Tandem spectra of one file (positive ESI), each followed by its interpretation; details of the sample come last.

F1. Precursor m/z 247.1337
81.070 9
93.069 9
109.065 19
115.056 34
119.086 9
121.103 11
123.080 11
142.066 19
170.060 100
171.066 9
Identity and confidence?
Small ions: 119.086 C9H11+, 115.056 C9H7+, 81.070 C6H9+. Eluted at 4.2 min.

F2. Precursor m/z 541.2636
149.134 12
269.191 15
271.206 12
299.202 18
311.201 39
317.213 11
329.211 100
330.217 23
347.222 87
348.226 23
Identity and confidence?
Composition C27H41O11+; not identified further. (p = 0.98). Eluted at 4.6 min.
Fragment ions: 347.222 C21H31O4+ (C6H10O7 lost); 317.213 C20H29O3+; 311.201 C21H27O2+; 299.202 C20H27O2+; 271.206 C19H27O+; 269.191 C19H25O+; 149.134 C11H17+

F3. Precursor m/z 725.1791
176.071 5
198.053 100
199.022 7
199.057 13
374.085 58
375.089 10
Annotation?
Ion formula probably C32H34N2NaO16+. (p = 0.84). Eluted at 3.2 min.
Fragment ions: 198.053 C10H9NNaO2+; 176.071 C10H10NO2+

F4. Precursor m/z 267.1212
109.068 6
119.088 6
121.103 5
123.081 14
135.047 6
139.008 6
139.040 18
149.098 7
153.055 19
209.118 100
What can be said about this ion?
Ion formula probably C12H20NaO5+. This spectrum alone may not be enough to confirm it. (p = 0.64). Eluted at 5.2 min.
Fragment ions: 209.118 C12H17O3+ (H3NaO2 lost); 153.055 C8H9O3+ (C4H11NaO2 lost); 139.040 C7H7O3+ (C5H13NaO2 lost)

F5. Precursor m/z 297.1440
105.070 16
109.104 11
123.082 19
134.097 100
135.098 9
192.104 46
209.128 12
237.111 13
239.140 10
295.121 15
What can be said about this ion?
Small ions: 134.097 C9H12N+, 105.070 C8H9+. Eluted at 3.5 min.

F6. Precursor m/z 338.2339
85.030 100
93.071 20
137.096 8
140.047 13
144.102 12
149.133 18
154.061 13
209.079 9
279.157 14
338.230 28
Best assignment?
Ion formula probably C19H32NO4+. (p = 0.67). Eluted at 5.0 min.
Fragment ions: 149.133 C11H17+ (C8H15NO4 lost); 144.102 C7H14NO2+ (C12H18O2 lost); 140.047 C7H8O3+•; 85.030 C4H5O2+

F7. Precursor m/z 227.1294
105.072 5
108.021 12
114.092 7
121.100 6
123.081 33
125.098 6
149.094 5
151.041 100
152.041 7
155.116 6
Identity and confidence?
Ion formula probably C12H19O4+. This spectrum alone may not be enough to confirm it. Much of the strong signal is not assigned to this ion. Eluted at 1.1 min.

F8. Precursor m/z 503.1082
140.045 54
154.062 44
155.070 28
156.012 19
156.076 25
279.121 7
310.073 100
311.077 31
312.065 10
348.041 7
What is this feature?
Small ions: 154.062 C6H8N3O2+. Eluted at 3.3 min.

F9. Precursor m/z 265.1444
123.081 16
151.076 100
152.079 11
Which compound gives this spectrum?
Ion formula probably C15H21O4+. This spectrum alone may not be enough to confirm it. (p = 0.79). Eluted at 4.2 min.
Fragment ions: 151.076 C9H11O2+ (C6H10O2 lost)
Candidates for C15H20O4 [M+H]+, with the chance of each: 0.27 Gamma-CEHC, Cc1c(O)cc2c(c1C)OC(C)(CCC(=O)O)CC2; 0.08 Cc1cc(O)c(C)c2c1OC(C)(CCC(=O)O)CC2; 0.65 other

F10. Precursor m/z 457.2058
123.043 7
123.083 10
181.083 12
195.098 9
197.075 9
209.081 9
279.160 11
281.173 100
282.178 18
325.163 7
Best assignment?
Precursor loses C6H8O6 to 281.173. Eluted at 4.5 min.

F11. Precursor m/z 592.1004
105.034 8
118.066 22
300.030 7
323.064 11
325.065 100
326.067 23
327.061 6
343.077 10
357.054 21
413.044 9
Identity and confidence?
Candidate ion formulas, none certain: C22H26NO16S+ (100% of fragment height). Small ions: 118.066 C8H8N+. Eluted at 1.6 min.

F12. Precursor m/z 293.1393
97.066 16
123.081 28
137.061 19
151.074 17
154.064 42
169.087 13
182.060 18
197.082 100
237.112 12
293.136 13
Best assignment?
Ion formula probably C16H21O5+. (p = 0.88). Eluted at 4.1 min.
Fragment ions: 237.112 C13H17O4+ (C3H4O lost); 197.082 C10H13O4+ (C6H8O lost); 169.087 C9H13O3+ (C7H8O2 lost); 154.064 C8H10O3+•; 97.066 C6H9O+ (C10H12O4 lost)
Candidates for C16H20O5 [M+H]+, with the chance of each: 0.29 (2-oxocyclohexyl) 3,5-dimethoxy-4-methylbenzoate, COc1cc(C(=O)OC2CCCCC2=O)cc(OC)c1C; 0.14 COc1ccc(C(=O)COC(=O)C2CCCC2)c(OC)c1; 0.57 other

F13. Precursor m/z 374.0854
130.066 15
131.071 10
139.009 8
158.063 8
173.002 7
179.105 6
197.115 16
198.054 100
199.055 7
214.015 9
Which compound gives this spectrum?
Ion formula probably C16H17NNaO8+. Possibly formed in the source. (p = 0.86). Eluted at 3.2 min.
Fragment ions: 198.054 C10H9NNaO2+ (C6H8O6 lost); 131.071 C6H11O3+; 130.066 C9H8N+

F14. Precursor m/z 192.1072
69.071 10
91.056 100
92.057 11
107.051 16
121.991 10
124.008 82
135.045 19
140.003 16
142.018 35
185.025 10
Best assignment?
Small ions: 69.071 C5H9+. Eluted at 2.0 min.

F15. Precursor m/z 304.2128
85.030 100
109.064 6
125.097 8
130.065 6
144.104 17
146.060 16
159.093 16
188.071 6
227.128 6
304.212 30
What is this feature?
A weak lead: CAR 8:0;O, C15H29NO5, [M+H]+. (p = 0.70). Eluted at 3.7 min.
Fragment ions: 304.212 C15H30NO5+ (precursor); 227.128 C12H19O4+ (C3H11NO lost); 146.060 C9H8NO+ (C6H22O4 lost); 130.065 C9H8N+ (C6H22O5 lost); 125.097 C8H13O+ (C7H17NO4 lost); 85.030 C4H5O2+

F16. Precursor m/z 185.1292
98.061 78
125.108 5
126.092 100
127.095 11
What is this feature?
[M+H]+ of C9H16N2O2, probably N-[3-(2-oxopyrrolidin-1-yl)propyl]acetamide, CC(=O)NCCCN1CCCC1=O. Likely class: Pyrrolidines. (p = 0.77). Eluted at 0.7 min.
Fragment ions: 126.092 C7H12NO+ (C2H5NO lost); 125.108 C7H13N2+ (C2H4O2 lost); 98.061 C5H8NO+ (C4H9NO lost)
Candidates for C9H16N2O2 [M+H]+, with the chance of each: 0.77 N-[3-(2-oxopyrrolidin-1-yl)propyl]acetamide, CC(=O)NCCCN1CCCC1=O; 0.23 other

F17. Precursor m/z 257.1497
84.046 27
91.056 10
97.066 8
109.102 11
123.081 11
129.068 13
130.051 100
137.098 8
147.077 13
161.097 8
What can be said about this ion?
Likely formula C12H20N2O4 ([M+H]+, ion C12H21N2O4+). Likely class: Carboxylic acids and derivatives. (p = 0.87). Eluted at 3.4 min.
Fragment ions: 161.097 C11H13O+ (CH8N2O3 lost); 147.077 C5H11N2O3+ (C7H10O lost); 130.051 C5H8NO3+ (C7H13NO lost); 109.102 C8H13+ (C4H8N2O4 lost); 97.066 C6H9O+ (C6H12N2O3 lost); 84.046 C4H6NO+ (C8H15NO3 lost)
Candidates for C12H20N2O4 [M+H]+, with the chance of each: 0.11 5-amino-2-(3-methylidenehexanoylamino)-5-oxopentanoic acid, C=C(CCC)CC(=O)NC(CCC(N)=O)C(=O)O; 0.05 CC=CCCCC(=O)NC(CCC(N)=O)C(=O)O (in silico); 0.84 other

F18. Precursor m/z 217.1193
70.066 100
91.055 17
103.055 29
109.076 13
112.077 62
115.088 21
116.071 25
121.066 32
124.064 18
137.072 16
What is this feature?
Tentatively 2,5-Bis(acetylamino)pentanoic acid, CC(=O)NCCCC(NC(C)=O)C(=O)O or a related isomer (C9H16N2O4, [M+H]+). Likely class: Carboxylic acids and derivatives. (p = 0.57). Eluted at 0.3 min.
Fragment ions: 124.064 C6H8N2O+•; 121.066 C8H9O+ (CH8N2O3 lost); 116.071 C5H10NO2+ (C4H7NO2 lost); 115.088 C5H11N2O+ (C4H6O3 lost); 112.077 C6H10NO+ (C3H7NO3 lost); 109.076 C6H9N2+ (C3H8O4 lost); 103.055 C8H7+ (CH10N2O4 lost); 91.055 C7H7+ (C2H10N2O4 lost); 70.066 C4H8N+ (C5H9NO4 lost)
Candidates for C9H16N2O4 [M+H]+, with the chance of each: 0.45 2,5-Bis(acetylamino)pentanoic acid, CC(=O)NCCCC(NC(C)=O)C(=O)O; 0.55 other

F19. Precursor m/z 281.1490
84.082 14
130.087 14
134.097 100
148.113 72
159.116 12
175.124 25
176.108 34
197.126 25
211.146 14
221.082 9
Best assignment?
Likely formula C14H20N2O4 ([M+H]+, ion C14H21N2O4+). (p = 0.79). Eluted at 4.1 min.
Fragment ions: 221.082 C12H13O4+ (C2H8N2 lost); 211.146 C11H19N2O2+ (C3H2O2 lost); 176.108 C11H14NO+ (C3H7NO3 lost); 175.124 C11H15N2+ (C3H6O4 lost); 148.113 C10H14N+ (C4H7NO4 lost); 134.097 C9H12N+ (C5H9NO4 lost); 130.087 C6H12NO2+ (C8H9NO2 lost)
Candidates for C14H20N2O4 [M+H]+, with the chance of each: 0.17 CC(=O)NC(CCCCn1c(C)ccc1C=O)C(=O)O (in silico); 0.83 other

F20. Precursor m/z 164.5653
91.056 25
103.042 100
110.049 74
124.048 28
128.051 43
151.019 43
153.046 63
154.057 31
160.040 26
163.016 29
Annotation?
No annotation. Eluted at 2.8 min.

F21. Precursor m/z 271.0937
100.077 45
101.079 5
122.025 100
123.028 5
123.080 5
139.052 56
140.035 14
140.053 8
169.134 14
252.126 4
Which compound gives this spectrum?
Precursor loses C5H8O4 to 139.052. Small ions: 140.035 C6H6NO3+. Eluted at 0.4 min.

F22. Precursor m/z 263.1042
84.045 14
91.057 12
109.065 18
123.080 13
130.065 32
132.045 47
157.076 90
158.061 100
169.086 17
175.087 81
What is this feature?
Small ions: 84.045 C4H6NO+. Eluted at 2.4 min.

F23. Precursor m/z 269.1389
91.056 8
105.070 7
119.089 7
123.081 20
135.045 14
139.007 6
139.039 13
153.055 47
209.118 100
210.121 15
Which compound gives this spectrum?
Ion formula probably C14H21O5+. Another ion of the same compound would help confirm this. (p = 0.87). Eluted at 5.2 min.
Fragment ions: 209.118 C12H17O3+ (C2H4O2 lost); 153.055 C8H9O3+ (C6H12O2 lost); 139.039 C7H7O3+ (C7H14O2 lost); 135.045 C8H7O2+ (C6H14O3 lost); 105.070 C8H9+ (C6H12O5 lost)

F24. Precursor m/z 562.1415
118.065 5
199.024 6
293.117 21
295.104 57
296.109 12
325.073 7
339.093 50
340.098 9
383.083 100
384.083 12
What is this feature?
Small ions: 118.065 C8H8N+. Eluted at 1.6 min.

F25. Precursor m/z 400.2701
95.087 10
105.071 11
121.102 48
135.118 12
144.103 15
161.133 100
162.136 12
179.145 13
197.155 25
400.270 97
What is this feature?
A weak lead: CAR 14:2;O2, C21H37NO6, [M+H]+. (p = 0.58). Eluted at 4.4 min.
Fragment ions: 400.270 C21H38NO6+ (precursor); 197.155 C12H21O2+; 179.145 C12H19O+; 161.133 C12H17+; 144.103 C7H14NO2+; 135.118 C10H15+; 121.102 C9H13+; 105.071 C8H9+; 95.087 C7H11+

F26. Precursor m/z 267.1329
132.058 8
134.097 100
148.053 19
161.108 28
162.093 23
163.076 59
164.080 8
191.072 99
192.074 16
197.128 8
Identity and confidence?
Small ions: 134.097 C9H12N+. Eluted at 3.7 min.

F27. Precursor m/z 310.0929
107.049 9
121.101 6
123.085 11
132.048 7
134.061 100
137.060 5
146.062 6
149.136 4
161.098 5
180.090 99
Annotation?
Ion formula probably C14H16NO7+. Much of the strong signal is not assigned to this ion. Eluted at 0.8 min.

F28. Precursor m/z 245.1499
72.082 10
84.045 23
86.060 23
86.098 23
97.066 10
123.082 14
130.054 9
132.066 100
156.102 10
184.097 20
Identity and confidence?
Likely formula C11H20N2O4 ([M+H]+, ion C11H21N2O4+). (p = 0.81). Eluted at 0.4 min.
Fragment ions: 156.102 C8H14NO2+ (C3H7NO2 lost); 132.066 C5H10NO3+ (C6H11NO lost); 86.098 C5H12N+ (C6H9NO4 lost); 86.060 C4H8NO+ (C7H13NO3 lost); 84.045 C4H6NO+ (C7H15NO3 lost); 72.082 C4H10N+ (C7H11NO4 lost)
Candidates for C11H20N2O4 [M+H]+, with the chance of each: 0.39 isoleucyl-hydroxyproline, CCC(C)C(N)C(=O)N1CC(O)CC1C(=O)O; 0.30 CC(C)CC(N)C(=O)N1CC(O)CC1C(=O)O; 0.31 other

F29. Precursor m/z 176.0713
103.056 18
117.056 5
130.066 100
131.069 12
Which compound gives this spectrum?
Ion formula probably C10H10NO2+. This spectrum alone may not be enough to confirm it. (p = 0.71). Eluted at 3.8 min.
Fragment ions: 130.066 C9H8N+ (CH2O2 lost)
Candidates for C10H9NO2 [M+H]+, with the chance of each: 0.45 Indole-3-acetic acid, O=C(O)Cc1c[nH]c2ccccc12; 0.55 other

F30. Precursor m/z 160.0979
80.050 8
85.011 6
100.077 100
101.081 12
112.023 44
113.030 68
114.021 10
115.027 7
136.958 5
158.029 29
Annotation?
Likely formula C7H13NO3 ([M+H]+, ion C7H14NO3+). Much of the strong signal is not assigned to this ion. Eluted at 0.5 min.

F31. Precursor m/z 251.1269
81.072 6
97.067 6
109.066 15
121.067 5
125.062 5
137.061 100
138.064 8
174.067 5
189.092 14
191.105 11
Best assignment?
Precursor loses C2H4O2 to 191.105. Small ions: 109.066 C7H9O+. Eluted at 4.0 min.

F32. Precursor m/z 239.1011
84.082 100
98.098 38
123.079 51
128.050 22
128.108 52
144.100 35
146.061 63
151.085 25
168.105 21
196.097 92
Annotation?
Composition C9H16N2NaO4+; not identified further. Another ion of the same compound would help confirm this. Eluted at 0.4 min.

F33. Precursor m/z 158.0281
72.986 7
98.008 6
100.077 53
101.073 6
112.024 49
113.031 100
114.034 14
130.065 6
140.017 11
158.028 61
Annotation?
Precursor loses H2O to 140.017, CH2O2 to 112.024. Eluted at 0.6 min.

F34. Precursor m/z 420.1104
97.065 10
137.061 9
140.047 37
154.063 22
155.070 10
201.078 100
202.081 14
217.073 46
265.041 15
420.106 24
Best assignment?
Likely formula C16H17N7O5S ([M+H]+, ion C16H18N7O5S+). (p = 0.71). Eluted at 3.9 min.
Fragment ions: 420.106 C16H18N7O5S+ (precursor); 265.041 C10H9N4O3S+ (C6H9N3O2 lost); 155.070 C6H9N3O2+•; 154.063 C6H8N3O2+; 140.047 C5H6N3O2+; 97.065 C6H9O+
Candidates for C16H17N7O5S [M+H]+, with the chance of each: 0.39 COc1ncnc(NS(=O)(=O)c2ccc(NC(=O)c3[nH]cnc3N)cc2)c1OC; 0.06 COc1cc(NS(=O)(=O)c2ccc(N=Nc3c(C)[nH][nH]c3=O)cc2)nc(OC)n1; 0.55 other

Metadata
Organisms in the study include: Homo sapiens, Vigna unguiculata
Acquired on: maXis
Extract: methanol
Title: legume consumption untargeted MS data
Keywords: legume, foodomics, urine, human, food
Repository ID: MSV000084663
